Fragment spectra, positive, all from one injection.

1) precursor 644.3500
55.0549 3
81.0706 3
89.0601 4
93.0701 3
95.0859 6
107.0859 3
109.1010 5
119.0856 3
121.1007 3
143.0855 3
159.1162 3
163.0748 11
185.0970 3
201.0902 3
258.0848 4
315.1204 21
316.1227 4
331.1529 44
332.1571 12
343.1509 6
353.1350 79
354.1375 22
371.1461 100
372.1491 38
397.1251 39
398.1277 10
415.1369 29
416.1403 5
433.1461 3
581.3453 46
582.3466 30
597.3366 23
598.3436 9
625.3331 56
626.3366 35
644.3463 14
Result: Ion C34H52NaO10+, likely [M+Na]+ of C34H52O10; structure open. What was isolated is the M+1 isotope of that ion. (p = 0.83). It comes off at 7.7 min.

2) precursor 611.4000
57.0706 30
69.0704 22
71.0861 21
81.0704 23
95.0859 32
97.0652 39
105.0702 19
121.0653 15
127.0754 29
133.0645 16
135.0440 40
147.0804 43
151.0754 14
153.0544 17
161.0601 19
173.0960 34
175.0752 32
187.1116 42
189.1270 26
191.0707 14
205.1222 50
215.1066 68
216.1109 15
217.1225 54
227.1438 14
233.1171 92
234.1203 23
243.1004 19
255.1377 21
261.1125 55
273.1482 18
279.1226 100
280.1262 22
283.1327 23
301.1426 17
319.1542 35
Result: Low-mass fragments fit 127.0754 C7H11O2+, 121.0653 C8H9O+, 105.0702 C8H9+, 97.0652 C6H9O+, 95.0859 C7H11+, 81.0704 C6H9+, 71.0861 C5H11+, 69.0704 C5H9+, 57.0706 C4H9+. It comes off at 7.5 min.

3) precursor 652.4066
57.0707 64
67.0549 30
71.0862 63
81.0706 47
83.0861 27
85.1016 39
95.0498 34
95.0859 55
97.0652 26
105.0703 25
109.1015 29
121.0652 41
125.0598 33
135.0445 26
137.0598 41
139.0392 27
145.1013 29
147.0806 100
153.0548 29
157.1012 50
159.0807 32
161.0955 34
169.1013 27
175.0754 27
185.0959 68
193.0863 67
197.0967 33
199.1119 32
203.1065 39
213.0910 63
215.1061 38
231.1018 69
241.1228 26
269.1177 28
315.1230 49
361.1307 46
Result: Low-mass fragments fit 169.1013 C13H13+, 157.1012 C12H13+, 153.0548 C8H9O3+, 145.1013 C11H13+, 139.0392 C7H7O3+, 125.0598 C7H9O2+, 121.0652 C8H9O+, 109.1015 C8H13+, 105.0703 C8H9+, 97.0652 C6H9O+, 95.0859 C7H11+, 95.0498 C6H7O+, 85.1016 C6H13+, 83.0861 C6H11+, 81.0706 C6H9+, 71.0862 C5H11+, 67.0549 C5H7+, 57.0707 C4H9+. It comes off at 7.6 min.

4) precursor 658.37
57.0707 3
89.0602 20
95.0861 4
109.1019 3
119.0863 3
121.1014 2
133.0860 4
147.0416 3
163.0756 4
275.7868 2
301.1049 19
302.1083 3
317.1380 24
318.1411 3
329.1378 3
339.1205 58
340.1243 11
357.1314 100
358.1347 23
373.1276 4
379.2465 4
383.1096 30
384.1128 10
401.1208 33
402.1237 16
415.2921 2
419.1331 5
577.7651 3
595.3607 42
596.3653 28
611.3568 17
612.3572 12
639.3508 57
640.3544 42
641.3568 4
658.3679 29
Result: Low-mass fragments fit 89.0602 C4H9O2+. Often a marker: 89.0602 (polyethylene glycol unit); isomers are possible. It comes off at 7.6 min.

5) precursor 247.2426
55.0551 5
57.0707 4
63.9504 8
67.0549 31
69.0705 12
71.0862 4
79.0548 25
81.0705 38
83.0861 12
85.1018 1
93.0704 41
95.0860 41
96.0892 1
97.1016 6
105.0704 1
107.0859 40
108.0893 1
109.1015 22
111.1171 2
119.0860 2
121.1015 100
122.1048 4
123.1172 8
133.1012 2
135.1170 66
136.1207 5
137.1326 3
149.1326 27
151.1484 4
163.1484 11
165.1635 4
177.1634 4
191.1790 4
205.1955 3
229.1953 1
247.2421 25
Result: Low-mass fragments fit 163.1484 C12H19+, 149.1326 C11H17+, 135.1170 C10H15+, 123.1172 C9H15+, 121.1015 C9H13+, 109.1015 C8H13+, 107.0859 C8H11+, 97.1016 C7H13+, 95.0860 C7H11+, 93.0704 C7H9+, 83.0861 C6H11+, 81.0705 C6H9+, 79.0548 C6H7+, 69.0705 C5H9+, 67.0549 C5H7+. It comes off at 7.5 min.

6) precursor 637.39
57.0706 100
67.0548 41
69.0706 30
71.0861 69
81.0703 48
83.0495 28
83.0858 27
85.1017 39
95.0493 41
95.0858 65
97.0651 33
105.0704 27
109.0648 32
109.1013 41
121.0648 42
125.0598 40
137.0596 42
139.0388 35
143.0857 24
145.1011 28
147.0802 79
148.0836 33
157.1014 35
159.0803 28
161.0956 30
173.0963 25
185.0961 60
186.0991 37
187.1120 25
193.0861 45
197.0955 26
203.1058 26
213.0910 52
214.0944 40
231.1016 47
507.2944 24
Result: Low-mass fragments fit 157.1014 C12H13+, 145.1011 C11H13+, 143.0857 C11H11+, 125.0598 C7H9O2+, 121.0648 C8H9O+, 109.1013 C8H13+, 109.0648 C7H9O+, 105.0704 C8H9+, 97.0651 C6H9O+, 95.0858 C7H11+, 95.0493 C6H7O+, 85.1017 C6H13+, 83.0858 C6H11+, 83.0495 C5H7O+, 81.0703 C6H9+, 71.0861 C5H11+, 69.0706 C5H9+, 67.0548 C5H7+, 57.0706 C4H9+. It comes off at 7.7 min.

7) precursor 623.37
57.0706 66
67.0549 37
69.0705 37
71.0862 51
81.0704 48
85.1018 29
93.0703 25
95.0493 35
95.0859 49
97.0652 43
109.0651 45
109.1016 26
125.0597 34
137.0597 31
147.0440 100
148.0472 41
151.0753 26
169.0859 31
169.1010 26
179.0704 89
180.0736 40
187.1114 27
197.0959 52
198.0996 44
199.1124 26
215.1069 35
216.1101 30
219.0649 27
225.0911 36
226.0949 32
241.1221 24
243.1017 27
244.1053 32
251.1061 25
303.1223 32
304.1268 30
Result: Low-mass fragments fit 169.1010 C13H13+, 125.0597 C7H9O2+, 109.1016 C8H13+, 109.0651 C7H9O+, 97.0652 C6H9O+, 95.0859 C7H11+, 95.0493 C6H7O+, 93.0703 C7H9+, 85.1018 C6H13+, 81.0704 C6H9+, 71.0862 C5H11+, 69.0705 C5H9+, 67.0549 C5H7+, 57.0706 C4H9+. It comes off at 7.7 min.

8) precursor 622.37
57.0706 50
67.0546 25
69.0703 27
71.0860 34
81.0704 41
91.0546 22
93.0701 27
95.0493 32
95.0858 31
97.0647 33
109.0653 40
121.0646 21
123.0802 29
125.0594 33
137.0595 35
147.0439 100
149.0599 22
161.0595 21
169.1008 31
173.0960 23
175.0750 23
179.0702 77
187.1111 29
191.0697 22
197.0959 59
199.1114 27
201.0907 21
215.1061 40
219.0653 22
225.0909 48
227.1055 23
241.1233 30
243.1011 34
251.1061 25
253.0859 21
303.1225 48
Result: Low-mass fragments fit 169.1008 C13H13+, 109.0653 C7H9O+, 97.0647 C6H9O+, 95.0858 C7H11+, 95.0493 C6H7O+, 93.0701 C7H9+, 91.0546 C7H7+, 81.0704 C6H9+, 71.0860 C5H11+, 69.0703 C5H9+, 67.0546 C5H7+, 57.0706 C4H9+. Often a marker: 91.0546 (benzyl or tropylium); isomers are possible. It comes off at 7.7 min.

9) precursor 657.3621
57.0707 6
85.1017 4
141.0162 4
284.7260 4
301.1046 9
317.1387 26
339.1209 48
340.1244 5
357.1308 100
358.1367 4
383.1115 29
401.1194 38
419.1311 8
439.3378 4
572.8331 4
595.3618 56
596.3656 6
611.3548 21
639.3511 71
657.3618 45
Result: Low-mass fragments fit 57.0707 C4H9+. It comes off at 7.6 min.

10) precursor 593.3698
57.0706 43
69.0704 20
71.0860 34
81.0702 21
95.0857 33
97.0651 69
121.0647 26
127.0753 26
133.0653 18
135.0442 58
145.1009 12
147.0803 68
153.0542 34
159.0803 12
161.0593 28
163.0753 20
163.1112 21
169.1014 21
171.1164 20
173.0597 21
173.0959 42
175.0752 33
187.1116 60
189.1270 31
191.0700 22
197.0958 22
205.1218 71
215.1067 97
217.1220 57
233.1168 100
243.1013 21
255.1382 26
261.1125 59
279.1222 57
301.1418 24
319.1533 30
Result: Low-mass fragments fit 171.1164 C13H15+, 169.1014 C13H13+, 145.1009 C11H13+, 97.0651 C6H9O+, 95.0857 C7H11+, 81.0702 C6H9+, 71.0860 C5H11+, 69.0704 C5H9+, 57.0706 C4H9+. It comes off at 7.5 min.

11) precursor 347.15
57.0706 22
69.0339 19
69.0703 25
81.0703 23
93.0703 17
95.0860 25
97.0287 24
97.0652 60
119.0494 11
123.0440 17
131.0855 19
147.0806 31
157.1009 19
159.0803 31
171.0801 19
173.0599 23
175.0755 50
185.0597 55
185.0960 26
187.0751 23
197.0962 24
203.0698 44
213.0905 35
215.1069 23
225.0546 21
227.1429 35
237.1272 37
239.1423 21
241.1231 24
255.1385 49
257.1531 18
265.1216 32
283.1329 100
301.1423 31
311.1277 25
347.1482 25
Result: Low-mass fragments fit 157.1009 C12H13+, 131.0855 C10H11+, 123.0440 C7H7O2+, 97.0652 C6H9O+, 97.0287 C5H5O2+, 95.0860 C7H11+, 93.0703 C7H9+, 81.0703 C6H9+, 69.0703 C5H9+, 69.0339 C4H5O+, 57.0706 C4H9+. It comes off at 7.5 min.

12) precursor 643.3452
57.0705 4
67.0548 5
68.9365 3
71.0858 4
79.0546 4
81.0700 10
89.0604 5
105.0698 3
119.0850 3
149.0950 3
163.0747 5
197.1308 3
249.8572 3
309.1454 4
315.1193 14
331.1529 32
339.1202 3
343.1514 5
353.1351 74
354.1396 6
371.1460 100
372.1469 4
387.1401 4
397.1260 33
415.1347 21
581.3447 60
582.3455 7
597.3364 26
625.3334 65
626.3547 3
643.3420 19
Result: Low-mass fragments fit 81.0700 C6H9+, 67.0548 C5H7+. It comes off at 7.7 min.

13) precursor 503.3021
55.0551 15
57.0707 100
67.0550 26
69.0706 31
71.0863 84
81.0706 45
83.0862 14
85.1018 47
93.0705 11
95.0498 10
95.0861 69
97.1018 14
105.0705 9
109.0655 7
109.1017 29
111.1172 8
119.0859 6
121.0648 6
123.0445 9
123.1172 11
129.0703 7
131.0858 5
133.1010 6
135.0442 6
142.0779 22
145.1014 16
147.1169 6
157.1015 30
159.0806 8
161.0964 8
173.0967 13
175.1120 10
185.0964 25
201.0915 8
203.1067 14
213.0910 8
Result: Low-mass fragments fit 157.1015 C12H13+, 147.1169 C11H15+, 145.1014 C11H13+, 133.1010 C10H13+, 131.0858 C10H11+, 129.0703 C10H9+, 123.1172 C9H15+, 123.0445 C7H7O2+, 121.0648 C8H9O+, 119.0859 C9H11+, 111.1172 C8H15+, 109.1017 C8H13+, 109.0655 C7H9O+, 105.0705 C8H9+, 97.1018 C7H13+, 95.0861 C7H11+, 95.0498 C6H7O+, 93.0705 C7H9+, 85.1018 C6H13+, 83.0862 C6H11+, 81.0706 C6H9+, 71.0863 C5H11+, 69.0706 C5H9+, 67.0550 C5H7+. It comes off at 7.6 min.

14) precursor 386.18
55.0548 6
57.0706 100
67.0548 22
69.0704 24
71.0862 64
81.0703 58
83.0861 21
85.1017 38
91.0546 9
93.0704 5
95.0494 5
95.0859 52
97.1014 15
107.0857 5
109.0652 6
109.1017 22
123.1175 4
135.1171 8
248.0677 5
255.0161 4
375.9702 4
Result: Low-mass fragments fit 135.1171 C10H15+, 109.1017 C8H13+, 109.0652 C7H9O+, 97.1014 C7H13+, 95.0859 C7H11+, 91.0546 C7H7+, 85.1017 C6H13+, 83.0861 C6H11+, 81.0703 C6H9+, 71.0862 C5H11+, 69.0704 C5H9+, 67.0548 C5H7+, 57.0706 C4H9+, 55.0548 C4H7+. It comes off at 7.7 min.

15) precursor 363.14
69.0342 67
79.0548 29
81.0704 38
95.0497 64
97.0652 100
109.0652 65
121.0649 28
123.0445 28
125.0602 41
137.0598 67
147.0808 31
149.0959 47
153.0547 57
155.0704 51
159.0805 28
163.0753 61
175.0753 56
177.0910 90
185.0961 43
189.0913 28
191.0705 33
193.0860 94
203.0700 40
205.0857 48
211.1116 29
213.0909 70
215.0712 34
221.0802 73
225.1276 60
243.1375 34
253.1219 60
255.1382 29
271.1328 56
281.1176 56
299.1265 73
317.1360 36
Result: Low-mass fragments fit 155.0704 C8H11O3+, 153.0547 C8H9O3+, 125.0602 C7H9O2+, 123.0445 C7H7O2+, 121.0649 C8H9O+, 109.0652 C7H9O+, 97.0652 C6H9O+, 95.0497 C6H7O+, 81.0704 C6H9+, 79.0548 C6H7+, 69.0342 C4H5O+. It comes off at 7.6 min.

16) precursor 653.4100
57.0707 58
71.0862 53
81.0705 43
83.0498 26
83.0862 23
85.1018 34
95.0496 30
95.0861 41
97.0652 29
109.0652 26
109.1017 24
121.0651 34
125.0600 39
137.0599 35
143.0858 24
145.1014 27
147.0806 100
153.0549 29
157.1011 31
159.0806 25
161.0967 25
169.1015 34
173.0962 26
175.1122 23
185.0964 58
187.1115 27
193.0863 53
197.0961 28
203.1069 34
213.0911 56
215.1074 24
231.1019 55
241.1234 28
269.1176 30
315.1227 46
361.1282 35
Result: Low-mass fragments fit 169.1015 C13H13+, 157.1011 C12H13+, 153.0549 C8H9O3+, 145.1014 C11H13+, 143.0858 C11H11+, 125.0600 C7H9O2+, 121.0651 C8H9O+, 109.1017 C8H13+, 109.0652 C7H9O+, 97.0652 C6H9O+, 95.0861 C7H11+, 95.0496 C6H7O+, 85.1018 C6H13+, 83.0862 C6H11+, 83.0498 C5H7O+, 81.0705 C6H9+, 71.0862 C5H11+, 57.0707 C4H9+. It comes off at 7.7 min.

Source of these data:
Organism or sample type: Euphorbiaceae
Mass spectrometer: Q-Exactive Plus
Study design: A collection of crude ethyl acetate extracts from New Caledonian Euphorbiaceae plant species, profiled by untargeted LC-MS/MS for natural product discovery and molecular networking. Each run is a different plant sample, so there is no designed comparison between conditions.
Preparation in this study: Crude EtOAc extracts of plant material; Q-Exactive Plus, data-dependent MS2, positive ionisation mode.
Run details: setting: New Caledonia; method: Q-Exactive Plus, ddMS2, positive mode; material: plant crude extract; extract: ethyl acetate
Study: New Caledonian Euphorbiaceae part1
